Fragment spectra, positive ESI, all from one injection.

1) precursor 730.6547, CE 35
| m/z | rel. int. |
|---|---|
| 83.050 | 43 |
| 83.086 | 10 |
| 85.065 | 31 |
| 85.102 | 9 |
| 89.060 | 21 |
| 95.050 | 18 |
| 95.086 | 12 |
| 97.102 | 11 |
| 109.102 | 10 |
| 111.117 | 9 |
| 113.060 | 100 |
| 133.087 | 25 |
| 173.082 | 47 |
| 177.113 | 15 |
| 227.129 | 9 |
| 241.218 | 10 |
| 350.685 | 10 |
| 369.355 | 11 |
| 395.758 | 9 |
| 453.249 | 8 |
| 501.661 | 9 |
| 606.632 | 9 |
Small ions: 173.082 C9H9N4+, 97.102 C7H13+, 95.086 C7H11+, 95.050 C6H7O+, 89.060 C4H9O2+, 85.065 C5H9O+, 83.086 C6H11+, 83.050 C5H7O+. Possible markers: 89.060 (polyethylene glycol unit). Formula: undetermined. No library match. RT = 509 s

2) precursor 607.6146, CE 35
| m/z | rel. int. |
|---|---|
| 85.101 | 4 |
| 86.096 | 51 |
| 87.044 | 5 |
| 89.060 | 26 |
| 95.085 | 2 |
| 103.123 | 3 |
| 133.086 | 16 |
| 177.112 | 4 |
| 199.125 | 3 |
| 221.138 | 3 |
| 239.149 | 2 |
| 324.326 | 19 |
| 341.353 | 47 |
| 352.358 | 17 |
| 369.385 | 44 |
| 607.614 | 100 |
C39H79N2O2+; most likely C39H78N2O2 as [M+H]+. No structure assigned. Likely class: Fatty Acyls. (p = 0.86) The spectrum may be mixed. RT = 510 s.
Chance of each structure for C39H78N2O2 [M+H]+: CCCCCCCCCCCCCCCCCC(=O)NCCCCCNC(=O)CCCCCCCCCCCCCCC (in silico): 0.19 | not listed: 0.81

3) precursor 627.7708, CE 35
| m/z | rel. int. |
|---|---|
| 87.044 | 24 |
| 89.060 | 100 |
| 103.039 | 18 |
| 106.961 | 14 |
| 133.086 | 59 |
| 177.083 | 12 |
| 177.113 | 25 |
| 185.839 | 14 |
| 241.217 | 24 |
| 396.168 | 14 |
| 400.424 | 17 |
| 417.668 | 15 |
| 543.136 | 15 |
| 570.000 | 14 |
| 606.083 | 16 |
Small ions: 103.039 C4H7O3+, 89.060 C4H9O2+, 87.044 C4H7O2+. Possible markers: 89.060 (polyethylene glycol unit). Formula: undetermined. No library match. RT = 510 s

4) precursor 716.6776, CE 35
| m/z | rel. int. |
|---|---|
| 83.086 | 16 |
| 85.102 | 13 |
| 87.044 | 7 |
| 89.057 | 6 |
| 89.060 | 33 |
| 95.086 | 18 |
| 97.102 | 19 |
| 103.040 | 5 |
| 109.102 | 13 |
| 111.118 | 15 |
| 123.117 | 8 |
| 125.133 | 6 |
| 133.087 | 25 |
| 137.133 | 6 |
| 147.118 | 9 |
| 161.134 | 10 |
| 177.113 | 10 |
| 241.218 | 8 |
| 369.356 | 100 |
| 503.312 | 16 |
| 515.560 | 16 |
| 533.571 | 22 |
Small ions: 137.133 C10H17+, 125.133 C9H17+, 123.117 C9H15+, 87.044 C4H7O2+, 83.086 C6H11+. Formula: undetermined. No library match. The spectrum may be mixed. RT = 508 s

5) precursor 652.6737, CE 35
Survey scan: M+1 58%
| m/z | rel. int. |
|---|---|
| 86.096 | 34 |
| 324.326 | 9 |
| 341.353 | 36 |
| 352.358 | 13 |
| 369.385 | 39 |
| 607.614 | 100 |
Mass differences fit C2H7N to 607.614. Small ions: 86.096 C5H12N+. Possible markers: 86.096 (leucine or isoleucine immonium). Formula: undetermined. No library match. RT = 511 s

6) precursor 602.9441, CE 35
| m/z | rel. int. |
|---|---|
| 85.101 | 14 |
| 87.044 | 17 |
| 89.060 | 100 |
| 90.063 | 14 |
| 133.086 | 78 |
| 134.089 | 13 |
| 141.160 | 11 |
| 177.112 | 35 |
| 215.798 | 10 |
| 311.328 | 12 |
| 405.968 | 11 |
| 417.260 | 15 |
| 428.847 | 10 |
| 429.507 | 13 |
Small ions: 89.060 C4H9O2+, 87.044 C4H7O2+, 85.101 C6H13+. Possible markers: 89.060 (polyethylene glycol unit). Formula: undetermined. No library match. The spectrum may be mixed. RT = 504 s

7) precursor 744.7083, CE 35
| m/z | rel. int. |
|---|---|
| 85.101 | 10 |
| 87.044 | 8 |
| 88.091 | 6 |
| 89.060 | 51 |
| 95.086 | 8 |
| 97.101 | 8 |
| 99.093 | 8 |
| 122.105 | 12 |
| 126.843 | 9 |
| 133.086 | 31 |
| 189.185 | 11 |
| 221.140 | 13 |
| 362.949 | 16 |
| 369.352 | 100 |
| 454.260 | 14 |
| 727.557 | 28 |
Small ions: 97.101 C7H13+, 95.086 C7H11+, 89.060 C4H9O2+, 87.044 C4H7O2+, 85.101 C6H13+. Possible markers: 89.060 (polyethylene glycol unit). Formula: undetermined. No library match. The spectrum may be mixed. RT = 507 s

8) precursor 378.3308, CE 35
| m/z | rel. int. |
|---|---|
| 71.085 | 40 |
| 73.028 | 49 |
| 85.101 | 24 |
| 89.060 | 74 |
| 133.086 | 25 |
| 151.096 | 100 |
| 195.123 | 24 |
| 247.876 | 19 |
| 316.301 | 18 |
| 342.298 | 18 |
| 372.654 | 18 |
Small ions: 151.096 C6H15O4+, 89.060 C4H9O2+, 85.101 C6H13+, 73.028 C3H5O2+, 71.085 C5H11+. Possible markers: 89.060 (polyethylene glycol unit). Formula: undetermined. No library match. The spectrum may be mixed. RT = 505 s

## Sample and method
Species: Homo sapiens
Acquired on: Obitrap ID-X Tribrid
Time: 834 days post-mortem
Decomposition stage: Skeletonised
Material: tibial bone
Method: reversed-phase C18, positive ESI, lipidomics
Clinical group: deceased body donor
Dataset: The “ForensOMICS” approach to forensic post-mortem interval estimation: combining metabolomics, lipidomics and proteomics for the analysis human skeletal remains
